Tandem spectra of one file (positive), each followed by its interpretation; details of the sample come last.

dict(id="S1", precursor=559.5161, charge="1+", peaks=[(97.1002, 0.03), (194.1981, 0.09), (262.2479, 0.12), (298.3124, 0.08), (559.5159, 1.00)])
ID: Best ion formula, uncertain: C34H68N2NaO2+. Another ion of the same compound would help confirm this. It comes off at 768 s.

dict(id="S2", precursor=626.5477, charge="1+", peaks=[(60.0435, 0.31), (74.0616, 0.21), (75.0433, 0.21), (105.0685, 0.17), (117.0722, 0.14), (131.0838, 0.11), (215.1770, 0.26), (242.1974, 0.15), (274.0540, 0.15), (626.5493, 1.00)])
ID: Small ions: 75.0433 C3H7O2+, 60.0435 C2H6NO+. It comes off at 769 s.

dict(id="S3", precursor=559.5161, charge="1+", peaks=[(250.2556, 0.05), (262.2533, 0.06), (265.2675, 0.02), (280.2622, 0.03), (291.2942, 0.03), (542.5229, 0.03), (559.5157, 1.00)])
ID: Ion formula C34H68N2NaO2+; adduct and structure open. Another ion of the same compound would help confirm this. It comes off at 769 s.

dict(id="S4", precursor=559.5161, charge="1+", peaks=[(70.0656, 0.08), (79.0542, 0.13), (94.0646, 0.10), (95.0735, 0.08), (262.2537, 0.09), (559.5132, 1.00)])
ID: Likely formula C34H68N2O2 ([M+Na]+, ion C34H68N2NaO2+). Another ion of the same compound would help confirm this. Estimated probability 0.71. It comes off at 769 s.
Annotated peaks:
  559.5132 C34H68N2NaO2+ precursor
  262.2537 C18H32N+
  94.0646 C6H8N+
  79.0542 C6H7+
  70.0656 C4H8N+

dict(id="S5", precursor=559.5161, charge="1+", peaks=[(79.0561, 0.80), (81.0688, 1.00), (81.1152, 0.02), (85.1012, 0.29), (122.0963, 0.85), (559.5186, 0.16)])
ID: Best ion formula, uncertain: C34H68N2NaO2+. Another ion of the same compound would help confirm this. It comes off at 770 s.

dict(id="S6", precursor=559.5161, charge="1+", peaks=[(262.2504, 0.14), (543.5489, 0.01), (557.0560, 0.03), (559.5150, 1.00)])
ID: Tentatively N-[2-(hexadecanoylamino)ethyl]hexadecanamide, CCCCCCCCCCCCCCCC(=O)NCCNC(=O)CCCCCCCCCCCCCCC or a related isomer (C34H68N2O2, [M+Na]+). Another ion of the same compound would help confirm this. Estimated probability 0.58. It comes off at 770 s.
Annotated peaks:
  559.5150 C34H68N2NaO2+ precursor
  262.2504 C16H33NNa+

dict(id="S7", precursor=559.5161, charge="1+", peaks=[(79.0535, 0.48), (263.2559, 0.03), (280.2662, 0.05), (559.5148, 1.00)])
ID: Likely formula C34H68N2O2 ([M+Na]+, ion C34H68N2NaO2+). Another ion of the same compound would help confirm this. Estimated probability 0.72. It comes off at 771 s.
Annotated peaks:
  559.5148 C34H68N2NaO2+ precursor
  79.0535 C6H7+

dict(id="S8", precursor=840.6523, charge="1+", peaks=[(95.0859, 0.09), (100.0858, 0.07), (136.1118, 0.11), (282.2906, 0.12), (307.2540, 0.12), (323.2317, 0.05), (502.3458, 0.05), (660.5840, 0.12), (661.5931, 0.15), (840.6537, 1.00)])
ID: Small ions: 136.1118 C9H14N+, 95.0859 C7H11+. It comes off at 771 s.

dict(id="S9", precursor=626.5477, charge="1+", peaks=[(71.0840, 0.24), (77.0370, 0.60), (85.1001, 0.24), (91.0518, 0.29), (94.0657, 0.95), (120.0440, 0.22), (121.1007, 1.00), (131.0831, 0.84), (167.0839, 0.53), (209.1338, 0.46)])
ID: Small ions: 121.1007 C9H13+, 94.0657 C6H8N+. It comes off at 772 s.

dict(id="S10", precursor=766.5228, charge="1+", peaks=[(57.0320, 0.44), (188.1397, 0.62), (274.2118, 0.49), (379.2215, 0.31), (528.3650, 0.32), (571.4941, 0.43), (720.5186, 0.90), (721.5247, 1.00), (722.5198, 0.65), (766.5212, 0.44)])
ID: Neutral losses: CH2O2 to 720.5186. It comes off at 775 s.

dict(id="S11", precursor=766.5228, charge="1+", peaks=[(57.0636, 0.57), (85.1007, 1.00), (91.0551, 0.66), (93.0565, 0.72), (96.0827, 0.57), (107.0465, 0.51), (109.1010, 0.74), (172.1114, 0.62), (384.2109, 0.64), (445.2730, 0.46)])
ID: Small ions: 172.1114 C12H14N+, 109.1010 C8H13+, 85.1007 C6H13+. It comes off at 775 s.

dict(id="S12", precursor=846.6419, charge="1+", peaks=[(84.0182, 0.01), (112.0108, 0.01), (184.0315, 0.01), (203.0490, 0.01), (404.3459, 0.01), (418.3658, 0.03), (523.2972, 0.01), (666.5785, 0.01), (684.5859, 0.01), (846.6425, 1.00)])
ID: Tentatively the lipid HexCer 42:3;O3 (C48H89NO9, [M+Na]+). Estimated probability 0.63. It comes off at 776 s.
Annotated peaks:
  846.6425 C48H89NNaO9+ precursor
  684.5859 C42H79NNaO4+
  666.5785 C42H77NNaO3+

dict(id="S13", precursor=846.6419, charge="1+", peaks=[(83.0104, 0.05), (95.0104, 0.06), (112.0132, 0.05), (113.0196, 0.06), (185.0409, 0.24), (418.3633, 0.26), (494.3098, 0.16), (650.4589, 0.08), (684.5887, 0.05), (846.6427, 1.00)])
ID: Neutral losses: C6H10O5 to 684.5887. It comes off at 776 s.

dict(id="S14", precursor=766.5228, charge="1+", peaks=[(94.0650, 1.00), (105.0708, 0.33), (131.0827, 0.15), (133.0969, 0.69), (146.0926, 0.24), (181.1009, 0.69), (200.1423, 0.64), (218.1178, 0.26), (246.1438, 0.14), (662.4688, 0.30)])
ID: Small ions: 133.0969 C5H13N2O2+, 94.0650 C6H8N+. It comes off at 776 s.

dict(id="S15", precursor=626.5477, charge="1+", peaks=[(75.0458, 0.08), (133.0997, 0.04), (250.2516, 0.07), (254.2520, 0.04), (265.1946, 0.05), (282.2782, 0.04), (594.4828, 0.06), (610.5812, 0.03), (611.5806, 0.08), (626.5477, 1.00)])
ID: No annotation. It comes off at 779 s.

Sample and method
Organism or sample type: Tunicata
Instrument: 6545 Q-TOF LC/MS
Preparation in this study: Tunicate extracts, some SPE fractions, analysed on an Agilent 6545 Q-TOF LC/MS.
Material: tunicate
Method: Agilent 6545 Q-TOF LC/MS
Data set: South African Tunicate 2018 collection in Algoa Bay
